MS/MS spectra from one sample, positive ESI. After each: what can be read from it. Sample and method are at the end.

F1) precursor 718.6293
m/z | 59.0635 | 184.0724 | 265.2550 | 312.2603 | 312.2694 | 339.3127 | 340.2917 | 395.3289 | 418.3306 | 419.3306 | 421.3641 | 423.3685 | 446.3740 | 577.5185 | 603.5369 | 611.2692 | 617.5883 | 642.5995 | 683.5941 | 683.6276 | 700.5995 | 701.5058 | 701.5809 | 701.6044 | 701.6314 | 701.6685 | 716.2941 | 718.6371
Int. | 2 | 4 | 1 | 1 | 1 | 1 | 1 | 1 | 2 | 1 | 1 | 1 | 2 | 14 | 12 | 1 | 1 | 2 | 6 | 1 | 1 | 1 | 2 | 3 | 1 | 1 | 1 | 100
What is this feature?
Neutral losses: NH3 to 701.6044, H2O + NH3 to 683.5941. Formula candidates: C43H85NNaO5+, score 0.09. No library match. Eluted at 8.4 min.

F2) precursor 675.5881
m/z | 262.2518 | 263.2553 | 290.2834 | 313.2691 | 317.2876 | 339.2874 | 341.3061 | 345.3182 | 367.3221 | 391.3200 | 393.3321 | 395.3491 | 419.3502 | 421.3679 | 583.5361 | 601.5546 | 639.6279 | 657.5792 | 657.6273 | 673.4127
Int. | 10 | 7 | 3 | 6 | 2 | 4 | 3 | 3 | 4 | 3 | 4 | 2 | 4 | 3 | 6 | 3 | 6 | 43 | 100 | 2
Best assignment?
Composition C43H79O5+; not identified further. Eluted at 8.7 min.

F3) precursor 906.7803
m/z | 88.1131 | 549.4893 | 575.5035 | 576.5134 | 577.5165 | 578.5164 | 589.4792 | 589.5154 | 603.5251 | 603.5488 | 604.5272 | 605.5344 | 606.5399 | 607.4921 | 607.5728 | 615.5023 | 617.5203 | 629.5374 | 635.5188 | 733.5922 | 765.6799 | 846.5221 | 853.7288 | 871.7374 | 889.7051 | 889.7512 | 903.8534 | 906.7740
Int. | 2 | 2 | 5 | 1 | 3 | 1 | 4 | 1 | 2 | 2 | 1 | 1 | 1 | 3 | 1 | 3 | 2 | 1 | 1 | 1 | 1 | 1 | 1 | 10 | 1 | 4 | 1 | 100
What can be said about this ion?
Tentative composition C55H104NO8+. This spectrum alone may not be enough to confirm it. Estimated probability 0.53. Eluted at 8.8 min.
Peaks:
  549.4893 = C35H65O4+
  575.5035 = C37H67O4+
  577.5165 = C37H69O4+
  578.5164 = C36H68NO4+
  589.4792 = C37H65O5+
  589.5154 = C38H69O4+
  603.5251 = C38H69NO4+•
  605.5344 = C35H73O7+
  607.4921 = C37H67O6+
  853.7288 = C55H97O6+ (loss of 2 H2O + NH3)
  871.7374 = C55H99O7+ (loss of H2O + NH3)
  889.7512 = C55H101O8+ (loss of NH3)
  906.7740 = C55H104NO8+ (precursor)

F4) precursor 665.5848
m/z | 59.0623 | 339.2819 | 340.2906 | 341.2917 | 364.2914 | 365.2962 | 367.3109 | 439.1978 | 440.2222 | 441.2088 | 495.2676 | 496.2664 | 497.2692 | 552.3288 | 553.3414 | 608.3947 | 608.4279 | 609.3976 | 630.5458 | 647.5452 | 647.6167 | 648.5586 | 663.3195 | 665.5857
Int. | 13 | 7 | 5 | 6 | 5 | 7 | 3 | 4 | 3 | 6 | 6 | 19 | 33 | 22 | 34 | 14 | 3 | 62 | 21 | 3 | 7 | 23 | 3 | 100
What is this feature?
Neutral losses: NH3 to 648.5586, H2O + NH3 to 630.5458. No formula scored well. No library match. Eluted at 7.8 min.

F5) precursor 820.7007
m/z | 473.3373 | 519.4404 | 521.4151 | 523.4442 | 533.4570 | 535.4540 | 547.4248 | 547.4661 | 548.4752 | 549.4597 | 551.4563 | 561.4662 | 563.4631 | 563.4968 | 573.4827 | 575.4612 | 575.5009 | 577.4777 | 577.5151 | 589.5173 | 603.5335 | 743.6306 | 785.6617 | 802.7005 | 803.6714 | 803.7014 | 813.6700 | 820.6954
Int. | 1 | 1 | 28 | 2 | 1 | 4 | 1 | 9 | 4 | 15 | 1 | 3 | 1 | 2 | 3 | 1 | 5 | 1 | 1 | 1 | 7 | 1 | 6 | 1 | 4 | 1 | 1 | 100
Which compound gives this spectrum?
Neutral losses: NH3 to 803.6714, H2O + NH3 to 785.6617. No formula scored well. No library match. Eluted at 8.8 min.

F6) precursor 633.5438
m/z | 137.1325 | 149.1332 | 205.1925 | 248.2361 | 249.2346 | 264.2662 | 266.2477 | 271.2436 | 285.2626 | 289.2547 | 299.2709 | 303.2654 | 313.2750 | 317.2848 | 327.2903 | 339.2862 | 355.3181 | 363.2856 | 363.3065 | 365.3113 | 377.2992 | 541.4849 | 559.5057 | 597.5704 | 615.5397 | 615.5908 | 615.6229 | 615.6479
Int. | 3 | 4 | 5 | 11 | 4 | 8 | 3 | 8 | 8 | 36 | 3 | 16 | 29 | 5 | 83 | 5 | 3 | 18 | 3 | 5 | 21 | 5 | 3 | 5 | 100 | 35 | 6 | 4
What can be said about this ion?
Composition C40H73O5+; not identified further. Eluted at 8.1 min.

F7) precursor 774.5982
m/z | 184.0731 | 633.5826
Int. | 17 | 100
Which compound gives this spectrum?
Composition C43H85NO8P+; not identified further. Likely class: Glycerophospholipids. Estimated probability 1.00. Eluted at 7.9 min.
Peaks:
  184.0731 = C5H15NO4P+
  633.5826 = C41H77O4+ (loss of C2H8NO4P)

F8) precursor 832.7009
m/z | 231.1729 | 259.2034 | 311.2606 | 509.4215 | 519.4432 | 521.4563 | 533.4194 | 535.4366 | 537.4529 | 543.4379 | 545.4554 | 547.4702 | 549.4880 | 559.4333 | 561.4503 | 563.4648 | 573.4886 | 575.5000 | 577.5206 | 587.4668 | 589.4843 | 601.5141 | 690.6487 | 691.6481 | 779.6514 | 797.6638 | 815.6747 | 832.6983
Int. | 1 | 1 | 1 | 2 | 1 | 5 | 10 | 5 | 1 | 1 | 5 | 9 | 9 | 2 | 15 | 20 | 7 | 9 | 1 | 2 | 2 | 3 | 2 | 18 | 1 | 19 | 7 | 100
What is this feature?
Tentative composition C51H94NO7+. Estimated probability 0.59. Eluted at 8.8 min.
Peaks:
  231.1729 = C16H23O+
  509.4215 = C31H57O5+
  519.4432 = C33H59O4+
  521.4563 = C33H61O4+
  533.4194 = C33H57O5+
  535.4366 = C33H59O5+
  543.4379 = C35H59O4+
  545.4554 = C35H61O4+
  547.4702 = C35H63O4+
  549.4880 = C35H65O4+
  559.4333 = C35H59O5+
  561.4503 = C35H61O5+
  563.4648 = C35H63O5+
  573.4886 = C37H65O4+
  575.5000 = C37H67O4+
  577.5206 = C37H69O4+
  587.4668 = C37H63O5+
  589.4843 = C37H65O5+
  779.6514 = C51H87O5+ (loss of 2 H2O + NH3)
  797.6638 = C51H89O6+ (loss of H2O + NH3)
  815.6747 = C51H91O7+ (loss of NH3)
  832.6983 = C51H94NO7+ (precursor)

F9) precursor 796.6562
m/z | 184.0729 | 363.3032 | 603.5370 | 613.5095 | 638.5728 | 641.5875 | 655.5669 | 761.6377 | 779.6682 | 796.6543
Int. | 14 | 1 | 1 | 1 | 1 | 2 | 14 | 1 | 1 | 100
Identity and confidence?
Tentative composition C47H91NO6P+. This ion alone may not settle the call. Estimated probability 0.58. Eluted at 8.1 min.
Peaks:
  184.0729 = C5H15NO4P+
  641.5875 = C43H77O3+ (loss of C4H14NO3P)
  796.6543 = C47H91NO6P+ (precursor)

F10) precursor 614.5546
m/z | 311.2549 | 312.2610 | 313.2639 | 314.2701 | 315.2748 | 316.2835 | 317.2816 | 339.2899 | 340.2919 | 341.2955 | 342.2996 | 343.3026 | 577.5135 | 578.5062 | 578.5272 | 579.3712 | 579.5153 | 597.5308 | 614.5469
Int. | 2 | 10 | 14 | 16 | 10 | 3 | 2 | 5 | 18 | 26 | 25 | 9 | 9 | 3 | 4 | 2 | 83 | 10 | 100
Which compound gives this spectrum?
Neutral losses: NH3 to 597.5308, H2O + NH3 to 579.5153. No formula scored well. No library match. Eluted at 7.6 min.

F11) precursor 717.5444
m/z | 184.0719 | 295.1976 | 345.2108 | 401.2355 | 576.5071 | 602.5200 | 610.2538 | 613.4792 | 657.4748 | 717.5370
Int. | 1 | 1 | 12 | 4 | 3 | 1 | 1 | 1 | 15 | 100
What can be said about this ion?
Formula candidates: C39H77N2O7S+, score 0.10. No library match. Eluted at 7.9 min.

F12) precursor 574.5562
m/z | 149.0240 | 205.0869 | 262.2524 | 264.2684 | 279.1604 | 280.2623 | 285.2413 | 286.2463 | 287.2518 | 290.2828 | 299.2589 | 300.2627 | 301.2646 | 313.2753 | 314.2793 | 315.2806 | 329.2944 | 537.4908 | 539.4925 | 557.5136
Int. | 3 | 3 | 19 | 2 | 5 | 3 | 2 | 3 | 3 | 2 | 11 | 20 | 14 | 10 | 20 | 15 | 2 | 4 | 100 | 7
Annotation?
Tentative composition C38H72NO2+. Much of the strong signal is not assigned to this ion. Eluted at 7.6 min.

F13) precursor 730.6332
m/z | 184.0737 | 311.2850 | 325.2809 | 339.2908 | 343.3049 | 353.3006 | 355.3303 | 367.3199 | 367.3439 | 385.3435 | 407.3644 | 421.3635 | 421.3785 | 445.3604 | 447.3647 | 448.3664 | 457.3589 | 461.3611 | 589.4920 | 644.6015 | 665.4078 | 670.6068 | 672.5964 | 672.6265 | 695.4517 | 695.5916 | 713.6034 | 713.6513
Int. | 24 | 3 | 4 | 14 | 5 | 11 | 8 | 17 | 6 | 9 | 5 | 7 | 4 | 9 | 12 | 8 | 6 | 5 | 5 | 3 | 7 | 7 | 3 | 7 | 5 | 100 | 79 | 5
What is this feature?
Tentative composition C44H85NNaO5+. This ion alone may not settle the call. Estimated probability 0.89. Eluted at 8.7 min.
Peaks:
  339.2908 = C21H39O3+
  353.3006 = C20H42NaO3+
  385.3435 = C25H46NaO+
  421.3635 = C25H50NaO3+
  461.3611 = C27H50NaO4+
  670.6068 = C42H81NNaO3+ (loss of C2H4O2)
  713.6034 = C44H82NaO5+ (loss of NH3)

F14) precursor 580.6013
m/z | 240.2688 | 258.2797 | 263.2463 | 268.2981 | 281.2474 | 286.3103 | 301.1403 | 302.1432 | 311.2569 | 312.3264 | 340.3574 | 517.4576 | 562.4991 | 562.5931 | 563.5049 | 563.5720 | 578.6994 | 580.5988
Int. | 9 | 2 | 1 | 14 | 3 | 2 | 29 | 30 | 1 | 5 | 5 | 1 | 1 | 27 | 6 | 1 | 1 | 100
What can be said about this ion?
C38H78NO2+; most likely C38H77NO2 as [M+H]+. No structure assigned. Eluted at 8.5 min.

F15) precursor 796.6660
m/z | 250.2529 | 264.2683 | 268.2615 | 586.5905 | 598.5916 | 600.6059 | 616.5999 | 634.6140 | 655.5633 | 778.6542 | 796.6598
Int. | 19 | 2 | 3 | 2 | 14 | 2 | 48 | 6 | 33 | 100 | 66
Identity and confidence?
Neutral losses: H2O to 778.6542, C6H12O6 to 616.5999. No formula scored well. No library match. Eluted at 7.7 min.

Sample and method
Species: Homo sapiens
Material: HuH-7_Lok liver cell line cells
Genotype: vector control
Dose: 200 µM oleate for 24 h
Strain: HuH-7_Lok
Medium: delipidated serum DMEM
Treatment: BSA-oleate
Title: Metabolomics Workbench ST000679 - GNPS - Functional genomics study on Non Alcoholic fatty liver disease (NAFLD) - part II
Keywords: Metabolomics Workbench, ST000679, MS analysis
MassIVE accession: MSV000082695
